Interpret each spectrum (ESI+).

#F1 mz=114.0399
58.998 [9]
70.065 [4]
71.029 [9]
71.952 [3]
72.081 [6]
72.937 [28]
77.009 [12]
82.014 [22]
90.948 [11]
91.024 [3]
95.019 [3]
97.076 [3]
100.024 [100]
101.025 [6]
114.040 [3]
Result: Probably not a sample metabolite as such: magnesium adduct ion, MgC3H8NO2+. RT = 0.3 min

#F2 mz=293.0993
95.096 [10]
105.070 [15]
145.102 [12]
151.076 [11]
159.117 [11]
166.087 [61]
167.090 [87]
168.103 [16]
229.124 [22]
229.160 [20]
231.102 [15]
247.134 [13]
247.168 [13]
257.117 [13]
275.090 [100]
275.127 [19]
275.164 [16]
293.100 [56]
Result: Losses from the precursor: H2O to 275.090. Best ion formula, uncertain: C13H18NaO6+. RT = 3.0 min

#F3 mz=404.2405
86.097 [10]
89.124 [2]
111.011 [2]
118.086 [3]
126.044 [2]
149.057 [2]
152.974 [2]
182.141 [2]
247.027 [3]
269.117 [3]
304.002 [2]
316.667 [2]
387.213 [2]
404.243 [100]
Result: Best ion formula, uncertain: C21H35NNaO5+. Another ion of the same compound would help confirm this. RT = 2.7 min

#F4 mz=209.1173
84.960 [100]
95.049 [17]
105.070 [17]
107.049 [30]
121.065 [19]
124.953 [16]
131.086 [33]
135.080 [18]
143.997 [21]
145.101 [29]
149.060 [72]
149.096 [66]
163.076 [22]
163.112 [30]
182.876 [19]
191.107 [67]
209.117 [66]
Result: Losses from the precursor: H2O to 191.107, CH2O2 to 163.112, C2H4O2 to 149.096, CH2O2 + H2O to 145.101. Composition C12H17O3+; not identified further. RT = 2.2 min.
Structure candidates, most likely first: 2-[4-oxo-5-[(Z)-pent-2-enyl]cyclopent-2-en-1-yl]acetic acid, CCC=CCC1C(=O)C=CC1CC(=O)O as [M+H]+: 0.19; 12-hydroxyjasmonic acid, O=C(O)CC1CCC(=O)C1CC=CCCO as [M+H-H2O]+: 0.15; O=C1CC2CCC(=O)C2CC=CCCO1 as [M+H]+: 0.04; not listed: 0.62

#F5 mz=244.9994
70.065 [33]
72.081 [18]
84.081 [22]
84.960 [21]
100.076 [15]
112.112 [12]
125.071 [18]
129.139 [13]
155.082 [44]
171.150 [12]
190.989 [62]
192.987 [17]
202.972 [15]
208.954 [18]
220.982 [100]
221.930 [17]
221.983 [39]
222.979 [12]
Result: No confident match or formula. RT = 0.3 min

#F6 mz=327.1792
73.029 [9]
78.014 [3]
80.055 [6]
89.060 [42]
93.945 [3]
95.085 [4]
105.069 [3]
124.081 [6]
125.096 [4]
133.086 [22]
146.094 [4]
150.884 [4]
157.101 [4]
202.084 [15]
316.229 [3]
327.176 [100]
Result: By mass alone: 157.101 C12H13+, 133.086 C6H13O3+, 125.096 C8H13O+, 105.069 C8H9+, 95.085 C7H11+, 89.060 C4H9O2+, 73.029 C3H5O2+. Candidate ion formulas, none certain: C17H27O6+, score 0.47. RT = 3.1 min

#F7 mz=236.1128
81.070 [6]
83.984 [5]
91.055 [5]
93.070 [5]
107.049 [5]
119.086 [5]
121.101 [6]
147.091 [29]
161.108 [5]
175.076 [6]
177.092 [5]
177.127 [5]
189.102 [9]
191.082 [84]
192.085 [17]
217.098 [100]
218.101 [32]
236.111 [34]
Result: Not annotated. RT = 2.9 min

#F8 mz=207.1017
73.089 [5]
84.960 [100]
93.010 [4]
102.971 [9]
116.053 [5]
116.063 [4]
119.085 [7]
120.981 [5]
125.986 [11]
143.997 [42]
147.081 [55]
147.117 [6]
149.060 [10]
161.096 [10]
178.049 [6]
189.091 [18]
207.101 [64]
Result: Probably not a sample metabolite as such: calcium adduct ion, CaC6H19N2O3+. RT = 2.2 min

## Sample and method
Organism: Rattus norvegicus
Mass spectrometer: Q Exactive
Preparation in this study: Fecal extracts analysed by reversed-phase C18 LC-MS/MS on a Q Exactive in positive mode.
Material: feces
Setting: chronic disruption of rhythms
Treatment: control diet
Project: ONR Primary - Rat - fecal
Repository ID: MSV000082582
